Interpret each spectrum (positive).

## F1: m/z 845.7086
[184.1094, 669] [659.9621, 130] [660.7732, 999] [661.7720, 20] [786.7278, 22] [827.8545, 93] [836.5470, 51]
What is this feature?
Tentative composition C48H98N2O7P+. A better scan would help confirm this. Some main peaks are unassigned, so the spectrum may be mixed. Eluted at 61.6 min.

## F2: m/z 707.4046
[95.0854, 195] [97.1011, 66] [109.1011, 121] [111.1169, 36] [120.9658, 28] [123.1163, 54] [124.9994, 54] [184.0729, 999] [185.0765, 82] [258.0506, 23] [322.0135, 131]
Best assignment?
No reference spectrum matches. No formula scored well. Small ions: 123.1163 C9H15+, 109.1011 C8H13+, 97.1011 C7H13+, 95.0854 C7H11+. Eluted at 59.8 min.

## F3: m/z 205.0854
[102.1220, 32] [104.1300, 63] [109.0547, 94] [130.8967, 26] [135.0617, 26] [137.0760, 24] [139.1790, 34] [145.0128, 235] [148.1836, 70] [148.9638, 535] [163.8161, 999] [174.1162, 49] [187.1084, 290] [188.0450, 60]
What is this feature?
Tentative composition C12H13O3+. A better scan would help confirm this. Some main peaks are unassigned, so the spectrum may be mixed. Eluted at 60.9 min.

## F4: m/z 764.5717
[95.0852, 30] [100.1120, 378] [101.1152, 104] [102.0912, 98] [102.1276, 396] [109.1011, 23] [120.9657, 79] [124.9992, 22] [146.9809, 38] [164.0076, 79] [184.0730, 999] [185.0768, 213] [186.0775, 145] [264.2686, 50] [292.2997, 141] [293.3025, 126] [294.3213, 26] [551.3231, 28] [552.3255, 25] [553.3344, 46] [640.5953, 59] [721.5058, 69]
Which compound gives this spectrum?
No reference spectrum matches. No formula scored well. Small ions: 102.1276 C6H16N+, 102.0912 C5H12NO+, 100.1120 C6H14N+. Eluted at 61.2 min.

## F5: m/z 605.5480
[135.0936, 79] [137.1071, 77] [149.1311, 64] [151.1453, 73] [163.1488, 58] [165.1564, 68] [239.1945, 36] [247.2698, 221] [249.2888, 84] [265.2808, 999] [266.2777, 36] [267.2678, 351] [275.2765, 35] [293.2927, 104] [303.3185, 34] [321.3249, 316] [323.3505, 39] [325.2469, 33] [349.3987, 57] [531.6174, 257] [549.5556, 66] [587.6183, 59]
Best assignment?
Tentative composition C39H73O4+. Eluted at 59.7 min.

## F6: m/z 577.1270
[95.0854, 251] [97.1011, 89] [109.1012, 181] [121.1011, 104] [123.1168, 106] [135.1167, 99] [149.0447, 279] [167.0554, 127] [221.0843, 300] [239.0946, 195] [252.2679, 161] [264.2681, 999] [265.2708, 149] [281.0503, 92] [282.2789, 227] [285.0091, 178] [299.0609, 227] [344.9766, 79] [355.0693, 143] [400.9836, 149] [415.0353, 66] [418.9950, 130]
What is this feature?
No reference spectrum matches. No formula scored well. Small ions: 135.1167 C10H15+, 123.1168 C9H15+, 121.1011 C9H13+, 109.1012 C8H13+, 97.1011 C7H13+, 95.0854 C7H11+. Eluted at 60.0 min.

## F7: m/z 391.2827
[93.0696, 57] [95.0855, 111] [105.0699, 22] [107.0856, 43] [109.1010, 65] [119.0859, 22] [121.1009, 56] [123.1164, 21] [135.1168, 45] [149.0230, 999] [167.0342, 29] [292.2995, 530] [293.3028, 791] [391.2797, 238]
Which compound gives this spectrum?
Tentative composition C24H39O4+. A better scan would help confirm this. Eluted at 61.7 min.

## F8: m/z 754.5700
[365.4122, 311] [C26H53+] [390.3619, 999] [391.2937, 51] [392.3476, 35] [393.3589, 33] [613.7026, 39] [736.7029, 151]
Best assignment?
Composition C43H81NO7P+; not identified further. Class: Glycerophospholipids. A better scan would help confirm this. Confidence 0.97. Eluted at 59.5 min.

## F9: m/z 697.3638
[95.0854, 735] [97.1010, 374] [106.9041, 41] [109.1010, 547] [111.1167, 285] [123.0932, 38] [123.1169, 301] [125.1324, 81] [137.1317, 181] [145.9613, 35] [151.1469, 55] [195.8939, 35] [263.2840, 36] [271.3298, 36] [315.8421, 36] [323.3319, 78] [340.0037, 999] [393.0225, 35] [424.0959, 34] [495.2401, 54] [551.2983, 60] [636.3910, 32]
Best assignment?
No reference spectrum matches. No formula scored well. Small ions: 137.1317 C10H17+, 125.1324 C9H17+, 123.1169 C9H15+, 111.1167 C8H15+, 109.1010 C8H13+, 97.1010 C7H13+, 95.0854 C7H11+. Eluted at 60.6 min.

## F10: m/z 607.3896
[95.0855, 82] [C7H11+] [97.1011, 47] [C7H13+] [109.1011, 54] [C8H13+] [121.1010, 30] [123.1167, 26] [135.1166, 32] [265.2524, 24] [439.2026, 229] [C26H32O4P+ loss of C12H24] [495.2647, 999] [C30H40O4P+ loss of C8H16] [551.3276, 281] [C34H48O4P+ loss of C4H8] [607.3908, 32] [precursor]
What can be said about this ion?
Ion C38H56O4P+, likely [M+H]+ of C38H55O4P; structure open. Confidence 0.81. Eluted at 60.9 min.
Candidates for C38H55O4P [M+H]+, with the chance of each: CC(C)(C)c1ccc(OP(=O)(Oc2ccc(C(C)(C)C)cc2C(C)(C)C)Oc2ccc(C(C)(C)C)cc2C(C)(C)C)cc1 (in silico) 0.15; (2-tert-butylphenyl) bis(2,4-ditert-butylphenyl) phosphate, CC(C)(C)c1ccc(OP(=O)(Oc2ccccc2C(C)(C)C)Oc2ccc(C(C)(C)C)cc2C(C)(C)C)c(C(C)(C)C)c1 0.06; not listed 0.79

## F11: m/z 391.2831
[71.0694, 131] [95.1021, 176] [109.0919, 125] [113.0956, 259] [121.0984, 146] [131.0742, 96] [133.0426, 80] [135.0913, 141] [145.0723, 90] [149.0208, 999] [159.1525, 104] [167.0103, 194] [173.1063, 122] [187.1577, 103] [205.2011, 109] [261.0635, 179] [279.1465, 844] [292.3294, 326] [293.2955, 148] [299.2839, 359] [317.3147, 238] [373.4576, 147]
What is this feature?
Tentative composition C24H39O4+. Some main peaks are unassigned, so the spectrum may be mixed. Eluted at 60.6 min.

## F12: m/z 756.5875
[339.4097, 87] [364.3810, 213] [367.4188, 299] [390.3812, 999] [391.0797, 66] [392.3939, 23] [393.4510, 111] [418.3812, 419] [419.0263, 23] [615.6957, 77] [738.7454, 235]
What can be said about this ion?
Composition C43H83NO7P+; not identified further. A better scan would help confirm this. Some main peaks are unassigned, so the spectrum may be mixed. Eluted at 61.6 min.

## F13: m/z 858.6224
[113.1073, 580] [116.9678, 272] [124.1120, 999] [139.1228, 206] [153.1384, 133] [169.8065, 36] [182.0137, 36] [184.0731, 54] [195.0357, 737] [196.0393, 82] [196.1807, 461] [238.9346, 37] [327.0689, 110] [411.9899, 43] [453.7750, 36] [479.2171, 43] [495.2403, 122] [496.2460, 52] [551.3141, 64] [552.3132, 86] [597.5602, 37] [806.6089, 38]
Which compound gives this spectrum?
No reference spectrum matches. No formula scored well. Small ions: 153.1384 C9H17N2+, 139.1228 C8H15N2+, 124.1120 C8H14N+, 113.1073 C6H13N2+. Eluted at 60.2 min.

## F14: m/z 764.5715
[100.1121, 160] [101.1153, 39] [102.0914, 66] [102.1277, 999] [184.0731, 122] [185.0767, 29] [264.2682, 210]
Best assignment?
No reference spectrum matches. No formula scored well. Small ions: 102.1277 C6H16N+, 102.0914 C5H12NO+, 100.1121 C6H14N+. Eluted at 60.0 min.

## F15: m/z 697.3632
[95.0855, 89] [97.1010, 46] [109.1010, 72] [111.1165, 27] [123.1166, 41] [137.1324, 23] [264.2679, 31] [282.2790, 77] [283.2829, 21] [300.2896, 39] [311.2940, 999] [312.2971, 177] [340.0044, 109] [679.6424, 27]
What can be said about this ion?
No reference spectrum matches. No formula scored well. Small ions: 109.1010 C8H13+, 95.0855 C7H11+. Eluted at 61.8 min.

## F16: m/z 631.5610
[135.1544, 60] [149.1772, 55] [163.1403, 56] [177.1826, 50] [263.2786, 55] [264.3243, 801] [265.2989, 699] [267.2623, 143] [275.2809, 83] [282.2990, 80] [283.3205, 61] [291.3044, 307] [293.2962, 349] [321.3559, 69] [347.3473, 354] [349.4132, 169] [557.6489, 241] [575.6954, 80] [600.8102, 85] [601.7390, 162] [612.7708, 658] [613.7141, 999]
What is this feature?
Tentative composition C41H75O4+. A better scan would help confirm this. Some main peaks are unassigned, so the spectrum may be mixed. Eluted at 60.4 min.

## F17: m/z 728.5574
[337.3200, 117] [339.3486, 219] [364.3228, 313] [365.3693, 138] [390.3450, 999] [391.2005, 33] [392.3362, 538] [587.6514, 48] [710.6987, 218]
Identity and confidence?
Composition C41H79NO7P+; not identified further. A better scan would help confirm this. Some main peaks are unassigned, so the spectrum may be mixed. Eluted at 60.5 min.

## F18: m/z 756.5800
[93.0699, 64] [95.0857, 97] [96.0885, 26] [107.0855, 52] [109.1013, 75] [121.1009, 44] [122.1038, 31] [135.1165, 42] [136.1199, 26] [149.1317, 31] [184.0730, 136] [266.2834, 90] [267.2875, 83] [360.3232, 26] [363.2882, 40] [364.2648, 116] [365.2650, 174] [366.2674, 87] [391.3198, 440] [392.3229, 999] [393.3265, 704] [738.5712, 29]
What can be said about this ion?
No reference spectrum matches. No formula scored well. Small ions: 109.1013 C8H13+, 107.0855 C8H11+, 95.0857 C7H11+, 93.0699 C7H9+. Eluted at 60.6 min.

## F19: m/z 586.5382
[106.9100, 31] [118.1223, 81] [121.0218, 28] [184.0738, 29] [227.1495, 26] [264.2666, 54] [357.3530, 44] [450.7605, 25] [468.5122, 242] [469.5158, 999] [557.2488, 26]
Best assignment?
Tentative composition C35H72NO5+. This ion alone may not settle the call. Eluted at 62.0 min.

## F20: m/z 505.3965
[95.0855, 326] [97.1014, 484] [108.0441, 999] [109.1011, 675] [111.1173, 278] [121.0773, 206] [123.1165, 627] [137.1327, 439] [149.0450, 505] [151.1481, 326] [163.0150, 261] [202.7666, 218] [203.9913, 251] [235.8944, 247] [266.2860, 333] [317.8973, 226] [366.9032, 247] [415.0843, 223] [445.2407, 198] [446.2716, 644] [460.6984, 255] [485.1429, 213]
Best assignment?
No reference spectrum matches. No formula scored well. Small ions: 151.1481 C11H19+, 137.1327 C10H17+, 123.1165 C9H15+, 111.1173 C8H15+, 109.1011 C8H13+, 108.0441 C6H6NO+, 97.1014 C7H13+, 95.0855 C7H11+. Eluted at 59.3 min.

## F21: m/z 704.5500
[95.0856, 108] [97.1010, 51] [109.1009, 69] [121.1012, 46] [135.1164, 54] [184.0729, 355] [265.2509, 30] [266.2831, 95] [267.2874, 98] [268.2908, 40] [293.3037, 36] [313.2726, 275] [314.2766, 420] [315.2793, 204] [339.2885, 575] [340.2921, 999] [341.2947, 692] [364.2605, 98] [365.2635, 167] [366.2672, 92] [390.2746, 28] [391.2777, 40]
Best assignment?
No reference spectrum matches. No formula scored well. Small ions: 135.1164 C10H15+, 109.1009 C8H13+, 97.1010 C7H13+, 95.0856 C7H11+. Eluted at 58.6 min.

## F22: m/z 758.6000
[95.0854, 23] [97.1011, 28] [184.0730, 999] [C5H15NO4P+] [339.2889, 92] [C21H39O3+] [340.2922, 136] [341.2949, 78] [365.2647, 27] [367.3203, 190] [C23H43O3+] [368.3235, 340] [369.3266, 213] [390.2760, 34] [391.2789, 58] [392.2824, 31] [393.3355, 81] [C25H45O3+] [394.3389, 152] [395.3420, 118] [419.3104, 21] [617.5868, 71] [C41H77O3+ loss of C2H8NO4P]
What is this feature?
Tentative composition C43H85NO7P+. A better scan would help confirm this. Confidence 0.58. Eluted at 61.7 min.

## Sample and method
Sample origin: Homo sapiens
MS platform: LTQ Orbitrap Velos
Method: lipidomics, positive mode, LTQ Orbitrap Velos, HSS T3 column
Material: primary human airway epithelial cells
Time: 0 h
Extract: MPLEx chloroform/methanol, organic phase
Treatment: icMERS-CoV infection
Study: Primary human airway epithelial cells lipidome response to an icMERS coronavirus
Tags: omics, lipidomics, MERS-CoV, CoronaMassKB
